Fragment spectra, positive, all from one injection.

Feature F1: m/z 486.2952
486.2955:999 C23H46NNaO6P+ (precursor) | 176.9922:230 C3H7NaO5P+ | 443.2514:179 | 71.0853:126 C5H11+ | 71.0809:107 | 120.9665:31 | 425.2438:23 C21H39NaO5P+ (C2H7NO lost) | 195.0033:20 C3H9NaO6P+ | 188.8995:17 | 174.0497:16 | 101.0461:14 | 58.9183:14 | 56.9826:13
Assignment: Likely the lipid LPE O-18:2 (C23H46NO6P, [M+Na]+). Eluted at 723 s.

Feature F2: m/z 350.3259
62.0609:999 | 151.0966:523 C6H15O4+ | 333.3004:317 C19H41O4+ (NH3 lost) | 89.0603:304 | 75.0448:89 C3H7O2+ | 95.0860:86 C7H11+ | 315.2898:68 C19H39O3+ (H2O + NH3 lost) | 81.0704:68 C6H9+ | 57.0708:66 C4H9+ | 109.1015:60 C8H13+ | 71.0862:55 C5H11+ | 69.0706:53 C5H9+ | 133.0861:52 | 289.2523:49
Assignment: Best ion formula, uncertain: C19H44NO4+. Eluted at 723 s.

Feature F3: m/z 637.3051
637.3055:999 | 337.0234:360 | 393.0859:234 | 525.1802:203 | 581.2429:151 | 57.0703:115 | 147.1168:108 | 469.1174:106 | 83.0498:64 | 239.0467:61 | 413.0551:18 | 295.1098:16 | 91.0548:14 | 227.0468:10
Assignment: Best ion formula, uncertain: C33H51O8P2+. Eluted at 724 s.

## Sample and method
Species: Mus musculus
MS platform: Q Exactive
Sample: material: whole brain; method: reverse phase LC, Q Exactive, positive mode; genotype: wild type; extract: chloroform lipid extract, 3x diluted
Title: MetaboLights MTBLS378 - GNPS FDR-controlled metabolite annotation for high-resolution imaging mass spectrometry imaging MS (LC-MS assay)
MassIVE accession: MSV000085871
